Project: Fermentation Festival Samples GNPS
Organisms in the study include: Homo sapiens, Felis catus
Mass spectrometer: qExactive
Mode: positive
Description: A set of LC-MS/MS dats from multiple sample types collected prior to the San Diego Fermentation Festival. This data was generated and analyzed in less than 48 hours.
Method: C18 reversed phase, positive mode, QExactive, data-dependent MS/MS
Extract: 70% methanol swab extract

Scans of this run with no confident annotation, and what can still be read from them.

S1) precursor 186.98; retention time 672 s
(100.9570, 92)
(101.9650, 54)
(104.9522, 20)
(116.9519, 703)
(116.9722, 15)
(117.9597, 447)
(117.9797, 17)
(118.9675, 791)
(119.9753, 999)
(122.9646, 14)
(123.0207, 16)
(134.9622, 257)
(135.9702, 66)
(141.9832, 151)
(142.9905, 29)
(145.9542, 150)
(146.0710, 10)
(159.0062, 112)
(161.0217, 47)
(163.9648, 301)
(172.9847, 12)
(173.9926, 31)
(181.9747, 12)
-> Likely inorganic or metal-containing ion. Confidence 0.80.

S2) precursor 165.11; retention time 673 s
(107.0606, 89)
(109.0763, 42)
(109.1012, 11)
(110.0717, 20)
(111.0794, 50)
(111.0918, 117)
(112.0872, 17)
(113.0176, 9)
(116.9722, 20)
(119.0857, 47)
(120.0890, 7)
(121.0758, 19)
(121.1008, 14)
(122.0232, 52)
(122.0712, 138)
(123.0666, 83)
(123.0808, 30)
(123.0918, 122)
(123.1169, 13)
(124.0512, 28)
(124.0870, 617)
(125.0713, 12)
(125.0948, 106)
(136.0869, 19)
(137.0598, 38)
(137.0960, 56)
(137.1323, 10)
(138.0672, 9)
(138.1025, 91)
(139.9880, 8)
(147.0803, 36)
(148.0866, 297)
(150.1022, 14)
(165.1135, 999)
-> Small ions: 111.0918 C6H11N2+. No confident formula. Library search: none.

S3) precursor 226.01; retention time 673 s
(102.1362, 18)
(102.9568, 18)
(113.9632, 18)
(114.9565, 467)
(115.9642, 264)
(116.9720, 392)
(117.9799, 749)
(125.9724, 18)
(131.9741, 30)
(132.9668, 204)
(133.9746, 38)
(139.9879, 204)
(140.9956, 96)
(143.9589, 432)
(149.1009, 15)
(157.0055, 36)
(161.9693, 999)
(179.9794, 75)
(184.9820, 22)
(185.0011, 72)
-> Likely inorganic or metal-containing ion. Confidence 0.80.

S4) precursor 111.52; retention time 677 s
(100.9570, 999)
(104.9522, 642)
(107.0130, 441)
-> Likely inorganic or metal-containing ion. Confidence 0.80.

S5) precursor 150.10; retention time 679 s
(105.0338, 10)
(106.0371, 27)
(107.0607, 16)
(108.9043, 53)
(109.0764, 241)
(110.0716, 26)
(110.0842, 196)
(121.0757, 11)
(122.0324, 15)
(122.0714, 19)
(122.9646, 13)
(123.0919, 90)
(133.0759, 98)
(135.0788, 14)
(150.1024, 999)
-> No confident formula. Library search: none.

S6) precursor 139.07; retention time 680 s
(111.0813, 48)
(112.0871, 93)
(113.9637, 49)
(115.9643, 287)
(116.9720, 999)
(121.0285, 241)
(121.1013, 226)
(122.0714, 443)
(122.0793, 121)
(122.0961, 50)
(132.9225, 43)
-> No confident formula. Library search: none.

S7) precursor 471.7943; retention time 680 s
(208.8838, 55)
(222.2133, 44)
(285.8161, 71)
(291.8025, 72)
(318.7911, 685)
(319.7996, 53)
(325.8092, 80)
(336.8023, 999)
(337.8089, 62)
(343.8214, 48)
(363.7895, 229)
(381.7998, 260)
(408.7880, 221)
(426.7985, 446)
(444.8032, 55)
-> Likely inorganic or metal-containing ion. Confidence 0.80.

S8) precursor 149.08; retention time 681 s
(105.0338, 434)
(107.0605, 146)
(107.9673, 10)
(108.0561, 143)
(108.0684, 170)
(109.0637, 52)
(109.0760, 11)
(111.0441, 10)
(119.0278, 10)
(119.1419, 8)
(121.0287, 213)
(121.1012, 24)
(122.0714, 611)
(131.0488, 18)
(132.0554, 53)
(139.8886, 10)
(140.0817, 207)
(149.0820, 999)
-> Small ions: 132.0554 C7H6N3+. No confident formula. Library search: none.

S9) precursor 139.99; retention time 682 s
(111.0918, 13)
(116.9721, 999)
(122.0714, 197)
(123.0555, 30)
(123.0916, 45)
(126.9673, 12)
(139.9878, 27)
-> Likely inorganic or metal-containing ion. This scan alone may not settle the call. Confidence 0.78.

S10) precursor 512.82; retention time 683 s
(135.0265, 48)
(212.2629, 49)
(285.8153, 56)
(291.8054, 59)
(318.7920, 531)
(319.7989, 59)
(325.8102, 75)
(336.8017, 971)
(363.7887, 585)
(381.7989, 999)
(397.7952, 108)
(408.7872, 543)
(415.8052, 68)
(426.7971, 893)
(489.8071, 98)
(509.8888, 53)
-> Likely inorganic or metal-containing ion. Confidence 0.80.

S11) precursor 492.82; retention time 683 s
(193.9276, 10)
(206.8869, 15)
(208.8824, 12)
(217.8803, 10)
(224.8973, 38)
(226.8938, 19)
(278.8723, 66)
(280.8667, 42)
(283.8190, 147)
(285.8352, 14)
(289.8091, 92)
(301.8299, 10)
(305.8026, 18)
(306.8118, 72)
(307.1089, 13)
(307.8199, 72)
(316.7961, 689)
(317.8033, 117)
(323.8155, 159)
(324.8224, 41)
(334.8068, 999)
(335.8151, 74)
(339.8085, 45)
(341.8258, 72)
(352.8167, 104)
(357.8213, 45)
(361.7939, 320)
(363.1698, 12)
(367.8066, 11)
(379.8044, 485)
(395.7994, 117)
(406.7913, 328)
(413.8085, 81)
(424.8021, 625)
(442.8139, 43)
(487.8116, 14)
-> Likely inorganic or metal-containing ion. Confidence 0.80.

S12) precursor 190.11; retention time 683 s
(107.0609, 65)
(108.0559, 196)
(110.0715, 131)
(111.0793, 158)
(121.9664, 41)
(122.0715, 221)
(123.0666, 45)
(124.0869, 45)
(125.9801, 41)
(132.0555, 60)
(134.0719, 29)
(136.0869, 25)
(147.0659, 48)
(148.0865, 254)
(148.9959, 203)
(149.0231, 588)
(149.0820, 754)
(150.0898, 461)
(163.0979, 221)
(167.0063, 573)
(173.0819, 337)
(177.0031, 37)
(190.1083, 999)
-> Small ions: 173.0819 C9H9N4+, 163.0979 C8H11N4+, 149.0820 C7H9N4+, 148.0865 C8H10N3+, 132.0555 C7H6N3+, 123.0666 C5H7N4+, 122.0715 C6H8N3+, 108.0559 C5H6N3+, 107.0609 C6H7N2+. No confident formula. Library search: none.

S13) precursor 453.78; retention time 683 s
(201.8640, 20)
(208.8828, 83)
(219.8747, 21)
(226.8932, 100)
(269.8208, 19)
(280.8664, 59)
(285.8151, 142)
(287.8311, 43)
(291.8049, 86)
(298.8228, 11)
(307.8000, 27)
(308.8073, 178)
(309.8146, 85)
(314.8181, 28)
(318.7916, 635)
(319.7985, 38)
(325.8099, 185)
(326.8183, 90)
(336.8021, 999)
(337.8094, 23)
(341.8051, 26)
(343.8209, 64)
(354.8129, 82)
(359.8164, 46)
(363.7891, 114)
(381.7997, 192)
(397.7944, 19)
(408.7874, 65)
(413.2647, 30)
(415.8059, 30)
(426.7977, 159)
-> Likely inorganic or metal-containing ion. Confidence 0.80.

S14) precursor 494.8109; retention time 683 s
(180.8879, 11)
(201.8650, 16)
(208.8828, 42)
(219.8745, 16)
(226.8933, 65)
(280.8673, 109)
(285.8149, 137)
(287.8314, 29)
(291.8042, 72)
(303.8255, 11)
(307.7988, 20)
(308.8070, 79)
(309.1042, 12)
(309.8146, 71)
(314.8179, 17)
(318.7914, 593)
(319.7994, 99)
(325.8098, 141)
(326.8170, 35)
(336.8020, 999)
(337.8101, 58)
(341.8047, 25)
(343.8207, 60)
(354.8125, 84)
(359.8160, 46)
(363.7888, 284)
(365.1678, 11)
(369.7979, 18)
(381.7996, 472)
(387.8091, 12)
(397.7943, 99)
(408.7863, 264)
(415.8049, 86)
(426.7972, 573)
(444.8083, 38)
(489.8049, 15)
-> Likely inorganic or metal-containing ion. Confidence 0.80.

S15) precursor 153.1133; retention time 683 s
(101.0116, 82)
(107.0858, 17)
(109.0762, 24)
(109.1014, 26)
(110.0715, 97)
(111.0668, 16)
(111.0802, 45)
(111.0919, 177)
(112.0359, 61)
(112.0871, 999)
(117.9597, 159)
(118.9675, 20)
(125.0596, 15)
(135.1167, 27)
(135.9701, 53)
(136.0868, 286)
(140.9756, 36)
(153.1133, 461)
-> Small ions: 136.0868 C7H10N3+, 112.0871 C5H10N3+, 111.0919 C6H11N2+, 110.0715 C5H8N3+. No confident formula. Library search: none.

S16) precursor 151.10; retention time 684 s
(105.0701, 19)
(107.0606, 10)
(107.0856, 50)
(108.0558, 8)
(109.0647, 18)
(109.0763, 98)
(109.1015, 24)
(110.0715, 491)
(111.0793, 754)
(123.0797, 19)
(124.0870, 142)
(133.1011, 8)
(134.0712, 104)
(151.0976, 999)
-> Small ions: 109.0763 C6H9N2+, 107.0856 C8H11+. No confident formula. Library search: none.
